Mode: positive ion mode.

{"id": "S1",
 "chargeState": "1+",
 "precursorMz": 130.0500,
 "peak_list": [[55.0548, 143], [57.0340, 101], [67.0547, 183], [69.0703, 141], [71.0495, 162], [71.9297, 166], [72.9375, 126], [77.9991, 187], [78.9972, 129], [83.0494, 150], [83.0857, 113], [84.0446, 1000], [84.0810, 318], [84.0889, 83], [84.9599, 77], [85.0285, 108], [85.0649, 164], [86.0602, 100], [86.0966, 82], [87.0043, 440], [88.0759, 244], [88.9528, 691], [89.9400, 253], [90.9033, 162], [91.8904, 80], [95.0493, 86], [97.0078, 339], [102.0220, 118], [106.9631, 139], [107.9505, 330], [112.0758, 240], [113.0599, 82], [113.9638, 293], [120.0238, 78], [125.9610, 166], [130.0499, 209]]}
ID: Composition C5H8NO3+; not identified further. Some main peaks are unassigned, so the spectrum may be mixed. Observed at 55 s.

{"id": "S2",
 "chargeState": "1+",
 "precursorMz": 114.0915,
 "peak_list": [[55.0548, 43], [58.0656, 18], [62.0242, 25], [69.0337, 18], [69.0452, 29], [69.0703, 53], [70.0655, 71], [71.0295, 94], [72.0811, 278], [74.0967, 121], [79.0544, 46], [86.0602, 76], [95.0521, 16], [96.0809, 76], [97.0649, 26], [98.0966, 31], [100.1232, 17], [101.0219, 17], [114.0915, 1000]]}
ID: Ion C6H12NO+, likely [M+H]+ of C6H11NO; structure open. Estimated probability 0.86. Observed at 347 s.
Possible structures for C6H11NO [M+H]+ (probability): 8% 3-iminohexan-2-one, CCCC(=N)C(C)=O | 5% 2-Acetylpyrrolidine, CC(=O)C1CCCN1 | 3% 5-iminohexan-2-one, CC(=N)CCC(C)=O | 84% not listed
Peak formulas, by exact mass: m/z 55.0548 C4H7+ loss of C2H5NO | m/z 58.0656 C3H8N+ loss of C3H4O | m/z 69.0337 C4H5O+ loss of C2H7N | m/z 69.0703 C5H9+ loss of CH3NO | m/z 70.0655 C4H8N+ loss of C2H4O | m/z 72.0811 C4H10N+ loss of C2H2O | m/z 79.0544 C6H7+ loss of H2O + NH3 | m/z 86.0602 C4H8NO+ loss of C2H4 | m/z 96.0809 C6H10N+ loss of H2O | m/z 97.0649 C6H9O+ loss of NH3 | m/z 114.0915 precursor

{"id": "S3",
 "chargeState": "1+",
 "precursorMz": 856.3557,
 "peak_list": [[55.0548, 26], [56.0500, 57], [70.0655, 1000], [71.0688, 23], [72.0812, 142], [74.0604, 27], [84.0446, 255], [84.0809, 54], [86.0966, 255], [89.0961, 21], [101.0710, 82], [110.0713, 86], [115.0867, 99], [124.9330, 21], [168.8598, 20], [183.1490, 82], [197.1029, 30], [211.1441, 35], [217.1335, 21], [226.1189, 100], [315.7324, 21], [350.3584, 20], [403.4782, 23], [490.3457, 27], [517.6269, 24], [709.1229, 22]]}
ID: By mass alone: 115.0867 C5H11N2O+, 110.0713 C5H8N3+, 101.0710 C4H9N2O+, 86.0966 C5H12N+, 84.0809 C5H10N+, 84.0446 C4H6NO+, 72.0812 C4H10N+, 70.0655 C4H8N+, 56.0500 C3H6N+. Commonly read as 86.0966 (leucine or isoleucine immonium), 84.0446 (glutamate or glutamine fragment), 70.0655 (proline immonium), though other structures fit. No confident formula. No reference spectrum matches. Observed at 241 s.

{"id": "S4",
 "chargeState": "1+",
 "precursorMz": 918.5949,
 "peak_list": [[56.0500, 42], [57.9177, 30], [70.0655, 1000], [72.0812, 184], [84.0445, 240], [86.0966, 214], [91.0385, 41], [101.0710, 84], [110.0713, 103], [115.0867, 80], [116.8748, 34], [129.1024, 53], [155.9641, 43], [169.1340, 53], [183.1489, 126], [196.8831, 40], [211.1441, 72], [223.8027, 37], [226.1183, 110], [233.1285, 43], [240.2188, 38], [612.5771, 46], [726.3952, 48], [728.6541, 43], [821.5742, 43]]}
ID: By mass alone: 169.1340 C9H17N2O+, 129.1024 C6H13N2O+, 115.0867 C5H11N2O+, 110.0713 C5H8N3+, 101.0710 C4H9N2O+, 86.0966 C5H12N+, 84.0445 C4H6NO+, 72.0812 C4H10N+, 70.0655 C4H8N+. Commonly read as 86.0966 (leucine or isoleucine immonium), 84.0445 (glutamate or glutamine fragment), 70.0655 (proline immonium), though other structures fit. No confident formula. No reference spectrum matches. Observed at 291 s.

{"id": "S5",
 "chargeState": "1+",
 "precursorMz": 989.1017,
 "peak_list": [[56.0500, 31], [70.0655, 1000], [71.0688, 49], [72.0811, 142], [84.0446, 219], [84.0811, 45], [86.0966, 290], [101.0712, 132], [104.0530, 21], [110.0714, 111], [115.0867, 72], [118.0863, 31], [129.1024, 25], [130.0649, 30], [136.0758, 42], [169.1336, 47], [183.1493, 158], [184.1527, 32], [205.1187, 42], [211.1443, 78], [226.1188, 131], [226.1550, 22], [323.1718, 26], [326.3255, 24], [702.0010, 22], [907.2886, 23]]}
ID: By mass alone: 115.0867 C5H11N2O+, 110.0714 C5H8N3+, 101.0712 C4H9N2O+, 86.0966 C5H12N+, 84.0446 C4H6NO+, 72.0811 C4H10N+, 70.0655 C4H8N+. Commonly read as 86.0966 (leucine or isoleucine immonium), 84.0446 (glutamate or glutamine fragment), 70.0655 (proline immonium), though other structures fit. No confident formula. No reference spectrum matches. Observed at 260 s.

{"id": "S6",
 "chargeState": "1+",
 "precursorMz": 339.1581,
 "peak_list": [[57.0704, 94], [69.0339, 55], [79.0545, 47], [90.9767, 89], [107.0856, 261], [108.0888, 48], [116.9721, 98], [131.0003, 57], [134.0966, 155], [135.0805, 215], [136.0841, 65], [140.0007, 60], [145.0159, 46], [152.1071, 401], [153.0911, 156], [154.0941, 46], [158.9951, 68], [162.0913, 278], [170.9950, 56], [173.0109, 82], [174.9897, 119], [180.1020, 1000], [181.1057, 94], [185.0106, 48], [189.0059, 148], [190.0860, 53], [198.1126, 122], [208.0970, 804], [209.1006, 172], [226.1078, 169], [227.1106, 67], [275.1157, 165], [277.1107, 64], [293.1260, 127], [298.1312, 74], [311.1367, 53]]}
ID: By mass alone: 153.0911 C9H13O2+, 152.1071 C9H14NO+, 135.0805 C9H11O+, 134.0966 C9H12N+, 107.0856 C8H11+, 69.0339 C4H5O+, 57.0704 C4H9+. No confident formula. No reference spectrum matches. Observed at 339 s.

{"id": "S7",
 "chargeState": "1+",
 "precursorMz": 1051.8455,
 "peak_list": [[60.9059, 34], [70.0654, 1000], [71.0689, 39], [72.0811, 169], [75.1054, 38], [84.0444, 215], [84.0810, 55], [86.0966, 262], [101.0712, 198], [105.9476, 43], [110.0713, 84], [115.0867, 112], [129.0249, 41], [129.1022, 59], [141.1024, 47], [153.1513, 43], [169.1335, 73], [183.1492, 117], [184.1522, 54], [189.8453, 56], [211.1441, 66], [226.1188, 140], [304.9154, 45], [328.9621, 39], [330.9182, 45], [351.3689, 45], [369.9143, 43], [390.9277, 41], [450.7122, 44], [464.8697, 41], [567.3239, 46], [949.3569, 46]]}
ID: By mass alone: 169.1335 C9H17N2O+, 129.1022 C6H13N2O+, 115.0867 C5H11N2O+, 110.0713 C5H8N3+, 101.0712 C4H9N2O+, 86.0966 C5H12N+, 84.0810 C5H10N+, 84.0444 C4H6NO+, 72.0811 C4H10N+, 70.0654 C4H8N+. Commonly read as 86.0966 (leucine or isoleucine immonium), 84.0444 (glutamate or glutamine fragment), 70.0654 (proline immonium), though other structures fit. No confident formula. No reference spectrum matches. Observed at 278 s.

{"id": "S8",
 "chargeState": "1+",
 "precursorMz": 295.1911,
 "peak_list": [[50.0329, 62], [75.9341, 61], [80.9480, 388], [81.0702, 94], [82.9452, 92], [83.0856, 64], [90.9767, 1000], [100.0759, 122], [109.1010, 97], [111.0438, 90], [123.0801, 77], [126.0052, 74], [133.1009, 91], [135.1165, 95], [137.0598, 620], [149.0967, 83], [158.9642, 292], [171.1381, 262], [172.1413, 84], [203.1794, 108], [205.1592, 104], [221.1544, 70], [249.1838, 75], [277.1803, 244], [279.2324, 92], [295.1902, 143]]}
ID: Tentative composition C17H27O4+. Some main peaks are unassigned, so the spectrum may be mixed. Observed at 252 s.

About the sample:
Source: Homo sapiens
Mass spectrometer: Q Exactive
Run details: material: human milk
Repository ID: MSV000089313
